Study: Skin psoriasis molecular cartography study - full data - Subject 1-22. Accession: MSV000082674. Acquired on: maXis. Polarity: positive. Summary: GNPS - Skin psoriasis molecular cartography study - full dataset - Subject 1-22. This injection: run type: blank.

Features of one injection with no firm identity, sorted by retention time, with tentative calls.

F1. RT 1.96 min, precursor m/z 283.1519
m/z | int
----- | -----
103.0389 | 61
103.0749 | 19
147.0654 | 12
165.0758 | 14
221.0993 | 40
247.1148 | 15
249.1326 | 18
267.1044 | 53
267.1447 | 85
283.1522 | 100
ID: Best ion formula, uncertain: C15H23O5+. A better scan would help confirm this.

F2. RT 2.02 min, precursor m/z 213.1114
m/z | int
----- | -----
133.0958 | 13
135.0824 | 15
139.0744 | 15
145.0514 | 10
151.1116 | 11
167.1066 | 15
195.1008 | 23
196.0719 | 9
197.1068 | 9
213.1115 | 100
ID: The ion is C11H17O4+.

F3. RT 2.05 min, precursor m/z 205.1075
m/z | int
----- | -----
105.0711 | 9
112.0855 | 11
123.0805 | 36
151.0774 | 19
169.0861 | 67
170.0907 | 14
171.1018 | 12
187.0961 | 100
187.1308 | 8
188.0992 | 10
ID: Best ion formula, uncertain: C9H17O5+. A better scan would help confirm this.
Fragment ions: m/z 123.0805 C8H11O+ (loss of CH6O4); m/z 169.0861 C9H13O3+ (loss of 2 H2O); m/z 187.0961 C9H15O4+ (loss of H2O)

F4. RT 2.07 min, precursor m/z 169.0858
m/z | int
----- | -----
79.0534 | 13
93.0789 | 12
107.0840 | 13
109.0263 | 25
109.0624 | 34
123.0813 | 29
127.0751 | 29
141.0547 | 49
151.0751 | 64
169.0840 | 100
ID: Likely formula C9H12O3 ([M+H]+, ion C9H13O3+). A better scan would help confirm this.
Fragment ions: m/z 79.0534 C6H7+ (loss of C3H6O3); m/z 123.0813 C8H11O+ (loss of CH2O2); m/z 127.0751 C7H11O2+ (loss of C2H2O); m/z 141.0547 C7H9O3+ (loss of C2H4); m/z 151.0751 C9H11O2+ (loss of H2O); m/z 169.0840 precursor

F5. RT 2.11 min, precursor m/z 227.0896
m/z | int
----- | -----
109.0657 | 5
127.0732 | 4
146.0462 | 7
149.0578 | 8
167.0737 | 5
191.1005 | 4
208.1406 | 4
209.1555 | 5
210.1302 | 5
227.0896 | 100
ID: Best ion formula, uncertain: C9H16NaO5+. This ion alone may not settle the call.

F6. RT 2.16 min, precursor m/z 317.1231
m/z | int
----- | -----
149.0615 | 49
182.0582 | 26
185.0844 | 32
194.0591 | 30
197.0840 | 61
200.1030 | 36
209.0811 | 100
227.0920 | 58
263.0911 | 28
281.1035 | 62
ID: Best ion formula, uncertain: C14H21O8+. May be an in-source fragment.

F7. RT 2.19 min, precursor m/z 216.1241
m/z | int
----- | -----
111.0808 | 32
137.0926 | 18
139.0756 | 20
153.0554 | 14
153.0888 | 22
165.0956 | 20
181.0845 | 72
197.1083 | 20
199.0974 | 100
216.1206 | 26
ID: Best ion formula, uncertain: C10H18NO4+.
Fragment ions: m/z 111.0808 C7H11O+ (loss of C3H7NO3); m/z 139.0756 C8H11O2+ (loss of C2H7NO2); m/z 153.0554 C8H9O3+ (loss of C2H9NO); m/z 181.0845 C10H13O3+ (loss of H2O + NH3); m/z 199.0974 C10H15O4+ (loss of NH3); m/z 216.1206 precursor

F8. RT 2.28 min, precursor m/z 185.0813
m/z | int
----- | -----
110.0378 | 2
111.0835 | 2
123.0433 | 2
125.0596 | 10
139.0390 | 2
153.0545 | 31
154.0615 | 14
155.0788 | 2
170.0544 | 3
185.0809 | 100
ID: Likely formula C9H12O4 ([M+H]+, ion C9H13O4+). A better scan would help confirm this.
Candidates for C9H12O4 [M+H]+, with the chance of each: 3,4,5-Trimethoxyphenol, COc1cc(O)cc(OC)c1OC 0.19; 2,4,5-trimethoxyphenol, COc1cc(OC)c(OC)cc1O 0.08; 2,3,5-trimethoxyphenol, COc1cc(O)c(OC)c(OC)c1 0.07; not listed 0.66
Fragment ions: m/z 123.0433 C7H7O2+ (loss of C2H6O2); m/z 125.0596 C7H9O2+ (loss of C2H4O2); m/z 139.0390 C7H7O3+ (loss of C2H6O); m/z 153.0545 C8H9O3+ (loss of CH4O); m/z 154.0615 C8H10O3+•; m/z 185.0809 precursor

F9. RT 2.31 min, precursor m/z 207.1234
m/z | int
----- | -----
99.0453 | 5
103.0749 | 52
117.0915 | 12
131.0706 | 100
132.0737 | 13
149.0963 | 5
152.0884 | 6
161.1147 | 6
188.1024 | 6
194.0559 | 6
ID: Likely formula C9H18O5 ([M+H]+, ion C9H19O5+). A better scan would help confirm this.
Fragment ions: m/z 103.0749 C5H11O2+ (loss of C4H8O3); m/z 117.0915 C6H13O2+ (loss of C3H6O3); m/z 131.0706 C6H11O3+ (loss of C3H8O2)

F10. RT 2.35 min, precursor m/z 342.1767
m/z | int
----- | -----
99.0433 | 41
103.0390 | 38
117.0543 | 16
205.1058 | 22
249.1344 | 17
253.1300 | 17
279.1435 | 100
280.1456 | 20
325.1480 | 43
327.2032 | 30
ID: Likely formula C13H24O9 ([M+NH4]+, ion C13H28NO9+).
Fragment ions: m/z 99.0433 C5H7O2+; m/z 103.0390 C4H7O3+; m/z 117.0543 C5H9O3+; m/z 205.1058 C9H17O5+ (loss of C4H11NO4); m/z 249.1344 C11H21O6+ (loss of C2H7NO3); m/z 253.1300 C13H19NO4+•; m/z 279.1435 C12H23O7+ (loss of CH5NO2); m/z 325.1480 C13H25O9+ (loss of NH3)

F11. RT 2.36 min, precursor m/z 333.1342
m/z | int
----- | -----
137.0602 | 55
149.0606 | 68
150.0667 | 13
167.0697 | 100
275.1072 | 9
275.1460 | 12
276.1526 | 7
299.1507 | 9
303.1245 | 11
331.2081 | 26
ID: Best ion formula, uncertain: C18H21O6+. A better scan would help confirm this.
Fragment ions: m/z 137.0602 C8H9O2+ (loss of C10H12O4); m/z 149.0606 C9H9O2+ (loss of C9H12O4); m/z 167.0697 C9H11O3+ (loss of C9H10O3); m/z 303.1245 C17H19O5+ (loss of CH2O)

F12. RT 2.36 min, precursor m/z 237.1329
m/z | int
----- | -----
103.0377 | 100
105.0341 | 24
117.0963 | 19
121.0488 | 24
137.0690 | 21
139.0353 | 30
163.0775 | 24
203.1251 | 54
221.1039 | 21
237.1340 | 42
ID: Best ion formula, uncertain: C10H21O6+. A better scan would help confirm this. Some main peaks are unassigned, so the spectrum may be mixed.

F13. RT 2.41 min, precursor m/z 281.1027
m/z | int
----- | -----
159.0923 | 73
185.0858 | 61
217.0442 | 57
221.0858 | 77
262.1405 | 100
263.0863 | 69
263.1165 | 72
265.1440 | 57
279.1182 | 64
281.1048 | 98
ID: Best ion formula, uncertain: C14H17O6+. A better scan would help confirm this. Some main peaks are unassigned, so the spectrum may be mixed.

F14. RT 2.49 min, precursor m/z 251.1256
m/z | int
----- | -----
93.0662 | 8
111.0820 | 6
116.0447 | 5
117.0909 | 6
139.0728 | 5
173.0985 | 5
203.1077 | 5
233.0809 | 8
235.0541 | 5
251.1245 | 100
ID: Best ion formula, uncertain: C12H20NaO4+.

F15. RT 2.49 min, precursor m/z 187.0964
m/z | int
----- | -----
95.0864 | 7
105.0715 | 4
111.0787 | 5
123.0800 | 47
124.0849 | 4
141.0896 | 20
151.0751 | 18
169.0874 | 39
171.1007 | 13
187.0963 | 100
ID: Likely formula C9H14O4 ([M+H]+, ion C9H15O4+).

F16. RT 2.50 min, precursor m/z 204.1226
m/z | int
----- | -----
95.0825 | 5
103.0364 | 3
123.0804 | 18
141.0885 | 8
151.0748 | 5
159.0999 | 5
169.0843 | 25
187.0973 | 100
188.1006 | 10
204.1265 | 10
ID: Likely formula C9H14O4 ([M+NH4]+, ion C9H18NO4+). A better scan would help confirm this.
Fragment ions: m/z 123.0804 C8H11O+ (loss of CH7NO3); m/z 151.0748 C9H11O2+ (loss of 2 H2O + NH3); m/z 187.0973 C9H15O4+ (loss of NH3)

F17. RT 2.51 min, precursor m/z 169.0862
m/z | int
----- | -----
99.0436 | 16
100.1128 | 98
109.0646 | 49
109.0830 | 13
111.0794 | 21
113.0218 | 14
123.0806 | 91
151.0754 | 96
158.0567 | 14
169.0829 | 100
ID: Mass differences fit H2O to 151.0754, CH2O2 to 123.0806, C2H4O2 to 109.0646.

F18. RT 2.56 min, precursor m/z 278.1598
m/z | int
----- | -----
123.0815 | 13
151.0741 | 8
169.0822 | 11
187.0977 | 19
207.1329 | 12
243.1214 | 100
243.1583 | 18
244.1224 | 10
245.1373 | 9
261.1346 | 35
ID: Best ion formula, uncertain: C12H24NO6+. This ion alone may not settle the call.
Fragment ions: m/z 123.0815 C8H11O+ (loss of C4H13NO5); m/z 151.0741 C9H11O2+ (loss of C3H13NO4); m/z 187.0977 C9H15O4+ (loss of C3H9NO2); m/z 243.1214 C12H19O5+ (loss of H2O + NH3); m/z 261.1346 C12H21O6+ (loss of NH3)

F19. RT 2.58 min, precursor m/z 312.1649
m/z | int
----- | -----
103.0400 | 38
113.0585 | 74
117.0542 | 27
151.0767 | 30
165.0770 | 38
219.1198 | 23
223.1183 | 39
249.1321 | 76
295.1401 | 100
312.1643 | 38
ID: Best ion formula, uncertain: C12H26NO8+. A better scan would help confirm this.
Fragment ions: m/z 103.0400 C4H7O3+; m/z 113.0585 C6H9O2+ (loss of C6H17NO6); m/z 117.0542 C5H9O3+ (loss of C7H17NO5); m/z 165.0770 C9H11NO2+•; m/z 223.1183 C9H19O6+ (loss of C3H7NO2); m/z 249.1321 C11H21O6+ (loss of CH5NO2); m/z 295.1401 C12H23O8+ (loss of NH3); m/z 312.1643 precursor

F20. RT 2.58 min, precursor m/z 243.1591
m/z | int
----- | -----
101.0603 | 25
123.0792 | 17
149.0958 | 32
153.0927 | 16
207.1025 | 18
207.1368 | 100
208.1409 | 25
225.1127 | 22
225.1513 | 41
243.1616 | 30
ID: The ion is C13H23O4+. A better scan would help confirm this.
Fragment ions: m/z 101.0603 C5H9O2+ (loss of C8H14O2); m/z 123.0792 C8H11O+ (loss of C5H12O3); m/z 149.0958 C10H13O+ (loss of C3H10O3); m/z 207.1368 C13H19O2+ (loss of 2 H2O); m/z 243.1616 precursor

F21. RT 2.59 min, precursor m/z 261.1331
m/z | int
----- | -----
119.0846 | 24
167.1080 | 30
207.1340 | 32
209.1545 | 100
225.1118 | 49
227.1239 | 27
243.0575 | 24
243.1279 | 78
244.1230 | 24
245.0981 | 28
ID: The ion is C12H21O6+. A better scan would help confirm this. Some main peaks are unassigned, so the spectrum may be mixed.

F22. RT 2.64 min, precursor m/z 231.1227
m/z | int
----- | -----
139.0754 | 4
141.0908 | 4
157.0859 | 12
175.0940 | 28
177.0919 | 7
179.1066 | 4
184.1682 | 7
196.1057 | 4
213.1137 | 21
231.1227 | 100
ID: Best ion formula, uncertain: C11H19O5+.

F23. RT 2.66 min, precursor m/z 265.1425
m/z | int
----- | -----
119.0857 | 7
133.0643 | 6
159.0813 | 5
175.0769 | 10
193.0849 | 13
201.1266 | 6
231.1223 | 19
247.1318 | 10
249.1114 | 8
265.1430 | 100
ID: Likely formula C15H20O4 ([M+H]+, ion C15H21O4+).
Candidates for C15H20O4 [M+H]+, with the chance of each: Microsphaeropsisin B, CC1C(=O)C=CC2=CC3(O)OCC(C)C3(O)CC21C 0.09; Phomenone, C=C(CO)C12OC1C1(C)C(=CC2=O)CCC(O)C1C 0.03; not listed 0.88
Fragment ions: m/z 119.0857 C9H11+ (loss of C6H10O4); m/z 133.0643 C9H9O+ (loss of C6H12O3); m/z 159.0813 C11H11O+ (loss of C4H10O3); m/z 193.0849 C11H13O3+ (loss of C4H8O); m/z 201.1266 C14H17O+ (loss of CH2O2 + H2O); m/z 247.1318 C15H19O3+ (loss of H2O); m/z 249.1114 C14H17O4+ (loss of CH4); m/z 265.1430 precursor

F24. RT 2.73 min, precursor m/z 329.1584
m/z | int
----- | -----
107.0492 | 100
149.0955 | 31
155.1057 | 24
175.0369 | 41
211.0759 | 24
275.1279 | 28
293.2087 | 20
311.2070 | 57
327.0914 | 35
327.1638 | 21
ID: Best ion formula, uncertain: C16H25O7+. A better scan would help confirm this. Some main peaks are unassigned, so the spectrum may be mixed.

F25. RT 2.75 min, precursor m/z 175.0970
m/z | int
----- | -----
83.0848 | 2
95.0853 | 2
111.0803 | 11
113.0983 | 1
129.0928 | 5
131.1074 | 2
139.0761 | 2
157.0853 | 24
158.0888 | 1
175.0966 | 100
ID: Likely Suberic acid, O=C(O)CCCCCCC(=O)O (C8H14O4, [M+H]+). Likely class: Fatty Acyls.
Candidates for C8H14O4 [M+H]+, with the chance of each: Suberic acid, O=C(O)CCCCCCC(=O)O 0.77; not listed 0.23
Fragment ions: m/z 83.0848 C6H11+ (loss of C2H4O4); m/z 95.0853 C7H11+ (loss of CH4O4); m/z 111.0803 C7H11O+ (loss of CH2O2 + H2O); m/z 131.1074 C7H15O2+ (loss of CO2); m/z 139.0761 C8H11O2+ (loss of 2 H2O); m/z 157.0853 C8H13O3+ (loss of H2O); m/z 175.0966 precursor

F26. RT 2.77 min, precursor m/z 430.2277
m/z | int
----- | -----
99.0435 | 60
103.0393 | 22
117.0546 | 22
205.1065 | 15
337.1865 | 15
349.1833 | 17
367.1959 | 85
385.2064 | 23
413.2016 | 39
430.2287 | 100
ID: Likely formula C17H32O11 ([M+NH4]+, ion C17H36NO11+).
Fragment ions: m/z 99.0435 C5H7O2+; m/z 103.0393 C4H7O3+; m/z 117.0546 C5H9O3+; m/z 205.1065 C9H17O5+; m/z 337.1865 C15H29O8+ (loss of C2H7NO3); m/z 349.1833 C16H29O8+ (loss of CH7NO3); m/z 367.1959 C16H31O9+ (loss of CH5NO2); m/z 385.2064 C16H33O10+ (loss of CH3NO); m/z 413.2016 C17H33O11+ (loss of NH3); m/z 430.2287 precursor

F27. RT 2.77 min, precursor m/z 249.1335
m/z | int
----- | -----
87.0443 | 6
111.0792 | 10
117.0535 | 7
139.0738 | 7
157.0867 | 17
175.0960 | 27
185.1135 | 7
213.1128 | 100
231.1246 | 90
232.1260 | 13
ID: Tentatively the lipid MG 8:1;O2 (C11H20O6, [M+H]+).
Fragment ions: m/z 87.0443 C4H7O2+ (loss of C7H14O4); m/z 111.0792 C7H11O+ (loss of C4H10O5); m/z 117.0535 C5H9O3+ (loss of C6H12O3); m/z 157.0867 C8H13O3+ (loss of C3H8O3); m/z 175.0960 C8H15O4+ (loss of C3H6O2); m/z 213.1128 C11H17O4+ (loss of 2 H2O)

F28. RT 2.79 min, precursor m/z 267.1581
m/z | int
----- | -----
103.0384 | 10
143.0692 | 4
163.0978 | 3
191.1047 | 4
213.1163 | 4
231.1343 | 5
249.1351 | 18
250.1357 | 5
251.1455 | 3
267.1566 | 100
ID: Best ion formula, uncertain: C15H23O4+. A better scan would help confirm this.

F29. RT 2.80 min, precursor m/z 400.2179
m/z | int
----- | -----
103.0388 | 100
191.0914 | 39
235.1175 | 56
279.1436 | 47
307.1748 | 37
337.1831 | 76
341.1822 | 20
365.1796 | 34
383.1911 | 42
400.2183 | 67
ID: Best ion formula, uncertain: C16H34NO10+.
Fragment ions: m/z 103.0388 C4H7O3+; m/z 191.0914 C8H15O5+; m/z 235.1175 C10H19O6+ (loss of C6H15NO4); m/z 279.1436 C12H23O7+ (loss of C4H11NO3); m/z 307.1748 C14H27O7+ (loss of C2H7NO3); m/z 337.1831 C15H29O8+ (loss of CH5NO2); m/z 341.1822 C14H29O9+ (loss of C2H5NO); m/z 365.1796 C16H29O9+ (loss of H2O + NH3); m/z 383.1911 C16H31O10+ (loss of NH3); m/z 400.2183 precursor

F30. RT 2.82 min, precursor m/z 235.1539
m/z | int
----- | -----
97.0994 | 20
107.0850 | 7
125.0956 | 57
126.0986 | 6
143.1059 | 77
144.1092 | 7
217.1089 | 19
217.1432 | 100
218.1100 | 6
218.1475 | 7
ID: Tentatively the lipid MG 8:0;O (C11H22O5, [M+H]+).
Fragment ions: m/z 107.0850 C8H11+ (loss of C3H12O5); m/z 125.0956 C8H13O+ (loss of C3H10O4); m/z 143.1059 C8H15O2+ (loss of C3H8O3); m/z 217.1432 C11H21O4+ (loss of H2O)
